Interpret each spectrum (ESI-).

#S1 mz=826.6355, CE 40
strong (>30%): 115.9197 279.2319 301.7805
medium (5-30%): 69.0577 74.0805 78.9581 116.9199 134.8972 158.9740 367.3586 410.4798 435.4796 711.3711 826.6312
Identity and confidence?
Best ion formula, uncertain: C47H89NO8P-. A better scan would help confirm this. Eluted at 8.3 min.
Annotated peaks: 826.6312 = precursor | 367.3586 = C24H47O2- | 279.2319 = C18H31O2- | 78.9581 = O3P-

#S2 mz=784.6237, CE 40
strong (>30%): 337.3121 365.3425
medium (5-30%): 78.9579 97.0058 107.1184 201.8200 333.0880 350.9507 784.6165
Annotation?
Likely formula C45H88NO7P ([M-H]-, ion C45H87NO7P-). Eluted at 8.2 min.

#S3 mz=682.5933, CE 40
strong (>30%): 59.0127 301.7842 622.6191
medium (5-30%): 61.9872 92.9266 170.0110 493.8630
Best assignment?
Reads as inorganic or metal-containing ion. Eluted at 8.2 min.

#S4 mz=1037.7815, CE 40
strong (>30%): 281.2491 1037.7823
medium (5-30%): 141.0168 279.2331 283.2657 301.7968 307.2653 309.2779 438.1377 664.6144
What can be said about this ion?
[M-H]- of C60H111O11P; a weak lead is CCCCCC=CCC=CCCCCCCCCCC(=O)OC(COC(=O)CCCCCCCCCCCCCCC)COP(=O)(O)OCC(CO)OC(=O)CCCCCCCC=CCCCCCCCC or something close to it. Eluted at 8.2 min.
Annotated peaks: 1037.7823 = precursor | 281.2491 = C18H33O2- | 279.2331 = C18H31O2-
Chance of each structure for C60H111O11P [M-H]-: 13% CCCCCC=CCC=CCCCCCCCCCC(=O)OCC(COP(=O)(O)OCC(CO)OC(=O)CCCCCCCCCCCCCCC)OC(=O)CCCCCCCC=CCCCCCCCC | 12% CCCCCC=CCC=CCCCCCCCCCC(=O)OC(COC(=O)CCCCCCCC=CCCCCCCCC)COP(=O)(O)OCC(CO)OC(=O)CCCCCCCCCCCCCCC | 7% CCCCCCCCC=CCCCCCCCC(=O)OCC(COP(=O)(O)OCC(CO)OC(=O)CCCCCCCC=CCCCCCCCC)OC(=O)CCCCCCCC=CCCCCCCCC | 6% CCCCCC=CCC=CCCCCCCCCCC(=O)OC(COC(=O)CCCCCCCCCCCCCCC)COP(=O)(O)OCC(CO)OC(=O)CCCCCCCC=CCCCCCCCC | 5% CCCCCC=CCC=CCCCCCCCCCC(=O)OC(COC(=O)CCCCCCCCCC=CCCCCCCCC)COP(=O)(O)OCC(CO)OC(=O)CCCCCCCCCCCCC | 57% other

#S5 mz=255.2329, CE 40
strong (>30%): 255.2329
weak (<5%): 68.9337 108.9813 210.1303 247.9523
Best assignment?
Best ion formula, uncertain: C16H31O2-. A better scan would help confirm this. Eluted at 8.3 min.

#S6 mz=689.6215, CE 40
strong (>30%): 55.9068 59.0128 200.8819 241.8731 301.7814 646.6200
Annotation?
Reads as inorganic or metal-containing ion. Eluted at 8.3 min.

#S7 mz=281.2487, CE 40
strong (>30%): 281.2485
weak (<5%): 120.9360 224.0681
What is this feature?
Best ion formula, uncertain: C18H33O2-. A better scan would help confirm this. Eluted at 8.3 min.

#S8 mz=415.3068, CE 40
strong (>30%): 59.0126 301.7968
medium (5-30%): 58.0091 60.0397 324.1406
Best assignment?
Best ion formula, uncertain: C23H43O6-. A better scan would help confirm this. Eluted at 8.3 min.

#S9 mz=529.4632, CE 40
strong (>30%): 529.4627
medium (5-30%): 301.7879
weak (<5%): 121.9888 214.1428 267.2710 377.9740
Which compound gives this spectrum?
Best ion formula, uncertain: C35H61O3-. A better scan would help confirm this. Eluted at 8.2 min.

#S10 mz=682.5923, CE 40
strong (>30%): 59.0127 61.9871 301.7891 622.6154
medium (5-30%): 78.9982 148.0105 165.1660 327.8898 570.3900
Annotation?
Reads as inorganic or metal-containing ion. Eluted at 8.3 min.

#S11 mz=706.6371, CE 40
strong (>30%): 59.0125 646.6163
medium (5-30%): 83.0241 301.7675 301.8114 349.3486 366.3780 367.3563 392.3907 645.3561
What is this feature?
The ion is C44H84NO5-. This ion alone may not settle the call. Eluted at 8.3 min.

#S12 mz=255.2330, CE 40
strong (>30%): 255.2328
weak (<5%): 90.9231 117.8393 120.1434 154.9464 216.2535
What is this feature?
Best ion formula, uncertain: C16H31O2-. A better scan would help confirm this. Eluted at 8.2 min.

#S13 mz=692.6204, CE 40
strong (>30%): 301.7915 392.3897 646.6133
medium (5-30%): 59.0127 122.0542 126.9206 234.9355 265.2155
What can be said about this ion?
Best ion formula, uncertain: C43H82NO5-. A better scan would help confirm this. Eluted at 8.3 min.

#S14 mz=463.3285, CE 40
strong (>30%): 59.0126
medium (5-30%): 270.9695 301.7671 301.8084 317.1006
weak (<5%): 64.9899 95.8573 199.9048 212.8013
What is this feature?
Best ion formula, uncertain: C24H47O8-. A better scan would help confirm this. Eluted at 8.3 min.

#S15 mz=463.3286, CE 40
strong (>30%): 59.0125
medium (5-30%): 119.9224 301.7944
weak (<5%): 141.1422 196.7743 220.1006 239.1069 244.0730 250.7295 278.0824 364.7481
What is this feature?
Best ion formula, uncertain: C24H47O8-. A better scan would help confirm this. Eluted at 8.2 min.

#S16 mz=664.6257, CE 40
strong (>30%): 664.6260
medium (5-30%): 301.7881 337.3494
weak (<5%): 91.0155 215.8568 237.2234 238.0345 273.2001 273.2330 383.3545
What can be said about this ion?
Best ion formula, uncertain: C42H82NO4-. Eluted at 8.3 min.

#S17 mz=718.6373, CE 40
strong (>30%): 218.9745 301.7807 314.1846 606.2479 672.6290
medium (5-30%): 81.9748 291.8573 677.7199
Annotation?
Best ion formula, uncertain: C45H84NO5-. A better scan would help confirm this. Some main peaks are unassigned, so the spectrum may be mixed. Eluted at 8.3 min.

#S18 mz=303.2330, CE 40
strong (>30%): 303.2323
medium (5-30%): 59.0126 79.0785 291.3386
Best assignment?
Best ion formula, uncertain: C20H31O2-. A better scan would help confirm this. Eluted at 8.3 min.

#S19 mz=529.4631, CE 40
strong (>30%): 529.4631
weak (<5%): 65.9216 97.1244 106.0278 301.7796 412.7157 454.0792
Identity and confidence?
Best ion formula, uncertain: C35H61O3-. A better scan would help confirm this. Eluted at 8.3 min.

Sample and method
Source: Homo sapiens
Instrument: Thermo Q Exactive HF hybrid Orbitrap
Preparation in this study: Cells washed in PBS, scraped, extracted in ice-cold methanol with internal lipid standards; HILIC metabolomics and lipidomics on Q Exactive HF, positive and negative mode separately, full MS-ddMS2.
Sample: time: 4 days; strain: A549; treatment: mock infection (DMEM only); material: A549 cells
Project: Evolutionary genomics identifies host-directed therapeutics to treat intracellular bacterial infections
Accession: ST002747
